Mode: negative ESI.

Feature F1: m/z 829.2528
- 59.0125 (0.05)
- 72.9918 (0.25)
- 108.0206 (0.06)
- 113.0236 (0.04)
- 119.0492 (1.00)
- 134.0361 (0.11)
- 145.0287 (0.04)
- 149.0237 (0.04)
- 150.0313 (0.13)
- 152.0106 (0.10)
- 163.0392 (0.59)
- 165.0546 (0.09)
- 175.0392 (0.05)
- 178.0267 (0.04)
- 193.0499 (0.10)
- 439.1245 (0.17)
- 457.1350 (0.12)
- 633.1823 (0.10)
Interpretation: Fragments with one fitting formula: 150.0313 C6H4N3O2-, 108.0206 C4H2N3O-. Collision energy 27.5.

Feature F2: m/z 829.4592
- 59.0125 (0.20)
- 61.9871 (0.08)
- 71.0125 (0.08)
- 89.0231 (0.05)
- 113.0233 (0.05)
- 171.1021 (0.16) C9H15O3-
- 183.1381 (0.05)
- 185.1181 (0.05) C10H17O3-
- 209.1181 (0.11) C12H17O3-
- 211.1334 (1.00) C12H19O3-
- 212.1363 (0.05)
- 235.0823 (0.06) C9H15O7-
- 245.1907 (0.05) C17H25O-
- 253.0925 (0.10) C9H17O8-
- 277.2177 (0.13) C18H29O2-
- 289.1812 (0.42) C18H25O3-
- 307.1913 (0.34) C18H27O4-
- 397.1356 (0.07) C15H25O12-
Interpretation: Tentative composition C42H69O16-. Collision energy 27.5.

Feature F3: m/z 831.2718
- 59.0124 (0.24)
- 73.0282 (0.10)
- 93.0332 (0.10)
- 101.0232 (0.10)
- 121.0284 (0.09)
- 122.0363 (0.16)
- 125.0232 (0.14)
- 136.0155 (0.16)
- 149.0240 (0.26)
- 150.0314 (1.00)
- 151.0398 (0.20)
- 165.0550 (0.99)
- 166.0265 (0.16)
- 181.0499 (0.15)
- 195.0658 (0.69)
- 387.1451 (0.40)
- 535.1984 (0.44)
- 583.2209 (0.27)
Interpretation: Fragments with one fitting formula: 151.0398 C8H7O3-, 150.0314 C6H4N3O2-, 149.0240 C8H5O3-, 122.0363 C5H4N3O-. Collision energy 27.5.

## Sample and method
Study organism: Indigofera bungeana
Mass spectrometer: Q Exactive
Dataset: Reference metabolome of Indigofera bungeana, several tissues, redundant spectra removed
